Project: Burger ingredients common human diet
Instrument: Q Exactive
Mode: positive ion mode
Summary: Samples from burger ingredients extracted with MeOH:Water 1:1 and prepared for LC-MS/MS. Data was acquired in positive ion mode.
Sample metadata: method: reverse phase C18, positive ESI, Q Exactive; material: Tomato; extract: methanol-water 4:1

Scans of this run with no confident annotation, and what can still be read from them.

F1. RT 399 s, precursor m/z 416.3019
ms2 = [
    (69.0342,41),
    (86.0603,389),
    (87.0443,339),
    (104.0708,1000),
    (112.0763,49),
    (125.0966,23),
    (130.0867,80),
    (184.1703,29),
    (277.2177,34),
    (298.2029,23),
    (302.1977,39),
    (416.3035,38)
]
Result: Likely formula C22H41NO6 ([M+H]+, ion C22H42NO6+). (p = 0.73).
Assigned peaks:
- 69.0342: C4H5O+
- 86.0603: C4H8NO+
- 87.0443: C4H7O2+
- 104.0708: C4H10NO2+
- 112.0763: C6H10NO+
- 130.0867: C6H12NO2+
- 416.3035: precursor

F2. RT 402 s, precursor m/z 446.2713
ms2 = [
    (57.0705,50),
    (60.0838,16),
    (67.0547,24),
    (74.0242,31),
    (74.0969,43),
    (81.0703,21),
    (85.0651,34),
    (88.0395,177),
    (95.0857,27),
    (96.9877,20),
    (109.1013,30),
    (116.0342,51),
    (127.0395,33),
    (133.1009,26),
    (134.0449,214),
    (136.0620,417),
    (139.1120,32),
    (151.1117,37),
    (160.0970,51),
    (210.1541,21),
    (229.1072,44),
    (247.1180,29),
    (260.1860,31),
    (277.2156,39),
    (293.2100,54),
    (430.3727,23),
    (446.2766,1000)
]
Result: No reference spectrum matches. Formula: undetermined. Small ions: 160.0970 C7H14NO3+, 151.1117 C10H15O+, 139.1120 C9H15O+, 136.0620 C5H6N5+, 127.0395 C6H7O3+, 116.0342 C4H6NO3+, 109.1013 C8H13+, 95.0857 C7H11+, 88.0395 C3H6NO2+, 85.0651 C5H9O+, 74.0969 C4H12N+, 74.0242 C2H4NO2+, 67.0547 C5H7+, 57.0705 C4H9+. Often a marker: 136.0620 (protonated adenine); isomers are possible.

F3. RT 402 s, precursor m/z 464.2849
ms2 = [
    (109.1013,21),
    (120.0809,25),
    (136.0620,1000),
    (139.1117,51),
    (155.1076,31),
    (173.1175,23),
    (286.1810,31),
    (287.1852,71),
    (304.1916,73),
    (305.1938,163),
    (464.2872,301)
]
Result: Ion formula probably C25H39N2O6+. What was isolated is the M+1 isotope of that ion.
